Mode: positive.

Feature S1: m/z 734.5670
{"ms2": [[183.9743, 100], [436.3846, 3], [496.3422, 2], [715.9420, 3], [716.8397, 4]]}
Tentative composition C40H81NO8P+. This scan alone may not settle the call. Much of the strong signal is not assigned to this ion. Retention time: 71.5 min.

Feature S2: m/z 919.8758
{"ms2": [[327.7812, 7], [495.4354, 5], [521.5184, 7], [571.0101, 5], [593.6685, 6, "C40H85N2+"], [615.6587, 27], [616.7108, 22], [621.6124, 30], [627.6351, 6], [630.7326, 6], [635.5739, 100, "C39H75N2O4+"], [636.7673, 8], [639.6332, 6], [649.6247, 92, "C41H81N2O3+"], [663.6740, 24, "C43H87N2O2+"], [667.3896, 10], [732.2404, 6], [736.3916, 5], [757.8556, 8, "C54H109+"], [778.9270, 5], [783.5510, 5], [847.6998, 7], [849.3643, 6], [860.4683, 21], [878.8721, 7], [890.8049, 6], [901.9775, 13], [902.9326, 6]]}
Tentative composition C58H115N2O5+. Retention time: 71.7 min.

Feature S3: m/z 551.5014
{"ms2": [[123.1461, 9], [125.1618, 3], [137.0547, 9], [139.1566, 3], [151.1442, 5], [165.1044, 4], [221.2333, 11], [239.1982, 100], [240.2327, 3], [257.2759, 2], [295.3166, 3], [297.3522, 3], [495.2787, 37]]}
The ion is C35H67O4+. This scan alone may not settle the call. Retention time: 71.3 min.

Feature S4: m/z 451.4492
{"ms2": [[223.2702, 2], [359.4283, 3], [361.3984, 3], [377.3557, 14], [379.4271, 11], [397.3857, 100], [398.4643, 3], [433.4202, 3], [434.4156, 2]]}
Tentative composition C30H59O2+. This scan alone may not settle the call. Much of the strong signal is not assigned to this ion. Retention time: 71.8 min.

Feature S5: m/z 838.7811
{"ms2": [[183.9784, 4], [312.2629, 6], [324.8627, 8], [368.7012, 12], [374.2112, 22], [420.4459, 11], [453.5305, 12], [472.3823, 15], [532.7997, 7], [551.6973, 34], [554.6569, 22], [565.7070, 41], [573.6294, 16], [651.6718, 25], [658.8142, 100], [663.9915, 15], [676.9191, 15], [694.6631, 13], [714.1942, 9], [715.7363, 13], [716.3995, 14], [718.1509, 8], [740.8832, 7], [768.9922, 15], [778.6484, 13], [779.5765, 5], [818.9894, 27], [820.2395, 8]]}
Tentative composition C52H104NO6+. Retention time: 71.7 min.

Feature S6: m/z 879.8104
{"ms2": [[93.0698, 4, "C7H9+"], [95.0855, 26, "C7H11+"], [96.0890, 10], [97.1012, 12, "C7H13+"], [109.1012, 19, "C8H13+"], [110.1045, 8], [111.1172, 7, "C8H15+"], [121.1012, 8, "C9H13+"], [123.1168, 6, "C9H15+"], [124.1199, 4], [135.1168, 13, "C10H15+"], [136.1201, 6], [149.1326, 7, "C11H17+"], [150.1356, 4], [239.2376, 5, "C16H31O+"], [240.2396, 5], [247.2402, 4], [248.2462, 5], [265.2522, 13, "C18H33O+"], [266.2556, 16], [267.2590, 9], [577.5204, 12, "C37H69O4+"], [578.5217, 49], [579.5252, 100], [580.5295, 67, "C36H70NO4+"], [604.5376, 20], [605.5403, 39, "C38H71NO4+•"], [606.5442, 32, "C38H72NO4+"]]}
Tentative composition C54H107N2O6+. Another ion of the same compound would help confirm this. Retention time: 71.4 min.

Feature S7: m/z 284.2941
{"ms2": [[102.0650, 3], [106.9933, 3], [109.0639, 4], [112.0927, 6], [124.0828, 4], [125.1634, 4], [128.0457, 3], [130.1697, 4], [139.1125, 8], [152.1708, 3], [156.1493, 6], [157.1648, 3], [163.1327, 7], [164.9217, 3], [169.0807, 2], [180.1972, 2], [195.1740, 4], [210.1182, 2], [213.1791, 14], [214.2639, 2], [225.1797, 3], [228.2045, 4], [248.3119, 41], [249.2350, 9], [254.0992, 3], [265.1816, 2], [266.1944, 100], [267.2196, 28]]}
Tentative composition C18H38NO+. Much of the strong signal is not assigned to this ion. Retention time: 71.9 min.

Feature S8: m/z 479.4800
{"ms2": [[95.0856, 100, "C7H11+"], [97.0647, 7, "C6H9O+"], [97.1012, 69, "C7H13+"], [103.0756, 19, "C5H11O2+"], [107.0858, 10, "C8H11+"], [109.1012, 64, "C8H13+"], [111.0806, 9, "C7H11O+"], [111.1168, 32, "C8H15+"], [121.1012, 19, "C9H13+"], [123.1169, 42, "C9H15+"], [125.0961, 11, "C8H13O+"], [125.1327, 10, "C9H17+"], [135.1170, 26, "C10H15+"], [137.1325, 18, "C10H17+"], [139.1115, 15, "C9H15O+"], [149.1325, 18, "C11H17+"], [151.1472, 7, "C11H19+"], [153.1271, 14, "C10H17O+"], [163.1481, 18, "C12H19+"], [167.1433, 11, "C11H19O+"], [177.1633, 13, "C13H21+"], [181.1592, 9, "C12H21O+"], [191.1796, 7, "C14H23+"], [195.1739, 7, "C13H23O+"], [229.2166, 8, "C14H29O2+"], [271.2628, 7, "C17H35O2+"], [425.4350, 66, "C28H57O2+"], [479.4833, 54, "C32H63O2+ precursor"]]}
Tentative composition C32H63O2+. Retention time: 71.3 min.

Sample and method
Species: Mus musculus
Instrument: LTQ Orbitrap Velos
Preparation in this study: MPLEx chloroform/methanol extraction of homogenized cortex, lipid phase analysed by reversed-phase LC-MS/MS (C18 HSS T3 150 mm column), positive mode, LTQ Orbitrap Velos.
This injection: method: LC-MS/MS lipidomics, positive mode, C18 150 mm; material: brain cortex; extract: MPLEx chloroform/methanol, lipid phase; strain: C57BL/6J; treatment: West Nile virus E218A mutant; time: 2 days
Title: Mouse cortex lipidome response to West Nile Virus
Tags: omics, lipidomics, WNV
Repository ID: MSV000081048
